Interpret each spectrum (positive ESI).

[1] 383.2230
> 50 %: 144.080 [C10H10N+] | 15–50 %: 383.222 [precursor]; 240.149 [C15H18N3+]; 97.074 [C5H9N2+] | 4–15 %: 145.083
Which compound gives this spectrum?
Best ion formula, uncertain: C25H27N4+. Eluted at 7.2 min.
Candidates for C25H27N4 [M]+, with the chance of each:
- Cc1c(C)[n+](CCc2c[nH]c3ccccc23)cn1CCc1c[nH]c2ccccc12: 30%
- none of these: 70%

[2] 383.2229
> 50 %: 383.223 [precursor]; 144.080 [C10H10N+] | 15–50 %: 240.149 [C15H18N3+]; 97.074 [C5H9N2+] | 4–15 %: 241.152; 145.083
What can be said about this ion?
Best ion formula, uncertain: C25H27N4+. Eluted at 7.2 min.
Candidates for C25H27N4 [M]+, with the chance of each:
- Cc1c(C)[n+](CCc2c[nH]c3ccccc23)cn1CCc1c[nH]c2ccccc12: 30%
- none of these: 70%

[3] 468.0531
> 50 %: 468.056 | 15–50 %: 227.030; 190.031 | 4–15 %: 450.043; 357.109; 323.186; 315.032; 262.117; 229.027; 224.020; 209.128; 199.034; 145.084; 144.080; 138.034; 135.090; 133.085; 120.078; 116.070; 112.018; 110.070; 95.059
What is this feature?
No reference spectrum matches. Formula candidates: C14H18N3O13S+, score 0.17; C14H20N3O11P2+, score 0.11. Neutral losses: H2O to 450.043. By mass alone: 144.080 C10H10N+, 116.070 C5H10NO2+. Eluted at 6.9 min.

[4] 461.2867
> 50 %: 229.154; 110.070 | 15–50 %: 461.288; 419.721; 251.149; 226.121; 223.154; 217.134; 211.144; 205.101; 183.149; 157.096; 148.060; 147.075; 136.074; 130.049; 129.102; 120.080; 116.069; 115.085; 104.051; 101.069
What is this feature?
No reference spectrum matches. No formula scored well. By mass alone: 116.069 C5H10NO2+, 115.085 C5H11N2O+, 101.069 C4H9N2O+. Eluted at 4.6 min.

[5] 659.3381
> 50 %: 245.114 | 15–50 %: 489.234; 217.134 [C13H17N2O+] | 4–15 %: 659.340 [precursor]; 490.237; 428.259; 427.255; 415.233; 392.180; 387.238; 268.165; 246.117
What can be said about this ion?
Likely CC(NC(=O)C(N)C(C)C)C(=O)N1CCCC1C(=O)NC(Cc1ccccc1)C(=O)N1CCCC1C(=O)NC(CCC(=O)O)C(=O)O or a close isomer (C32H46N6O9, [M+H]+). Eluted at 4.7 min.
Candidates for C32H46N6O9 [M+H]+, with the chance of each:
- CC(NC(=O)C(N)C(C)C)C(=O)N1CCCC1C(=O)NC(Cc1ccccc1)C(=O)N1CCCC1C(=O)NC(CCC(=O)O)C(=O)O: 79%
- none of these: 21%

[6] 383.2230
> 50 %: 144.080 [C10H10N+] | 15–50 %: 383.223 [precursor]; 240.149 [C15H18N3+]; 97.074 [C5H9N2+] | 4–15 %: 241.153; 145.083
Which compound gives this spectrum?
Best ion formula, uncertain: C25H27N4+. Eluted at 7.2 min.
Candidates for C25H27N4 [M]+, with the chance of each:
- Cc1c(C)[n+](CCc2c[nH]c3ccccc23)cn1CCc1c[nH]c2ccccc12: 30%
- none of these: 70%

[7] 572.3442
> 50 %: 229.155 [C16H21O+] | 15–50 %: 572.343 [precursor]; 473.275 [C25H37N4O5+ loss of C5H9NO]; 376.223; 302.150; 263.139; 245.123 [C9H17N4O4+]; 217.134 [C13H17N2O+]; 215.138 [C10H19N2O3+]; 211.145 [C16H19+]; 198.086 [C8H12N3O3+]; 197.128; 183.150; 173.129 [C13H17+]; 169.132 [C9H17N2O+]; 155.081 [C7H11N2O2+]; 120.080 [C8H10N+]; 116.069 [C5H10NO2+] | 4–15 %: 474.282; 317.160 [C16H21N4O3+]; 244.127 [C10H18N3O4+]; 187.107 [C8H15N2O3+]
Best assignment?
Best ion formula, uncertain: C30H46N5O6+. This scan alone may not settle the call. Eluted at 5.8 min.
Candidates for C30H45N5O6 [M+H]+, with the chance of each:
- CC(C)CC(NC(=O)C(Cc1ccccc1)NC(=O)C1CCCN1C(=O)C1CCCN1C(=O)C(N)C(C)C)C(=O)O: 16%
- none of these: 84%

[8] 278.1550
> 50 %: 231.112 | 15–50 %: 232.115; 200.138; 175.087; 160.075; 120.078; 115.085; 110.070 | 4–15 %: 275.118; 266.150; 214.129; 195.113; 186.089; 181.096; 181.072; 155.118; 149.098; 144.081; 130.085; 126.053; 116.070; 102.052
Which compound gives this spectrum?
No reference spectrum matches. No formula scored well. By mass alone: 116.070 C5H10NO2+, 115.085 C5H11N2O+. Eluted at 5.1 min.

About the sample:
Sample origin: Xenorhabdus
MS platform: impact
Preparation in this study: Bacterial culture extracts analysed by UPLC-HRMS on a Bruker impact QTOF instrument.
Study: Xenorhabdus Photorhabdus GoetheUni
MassIVE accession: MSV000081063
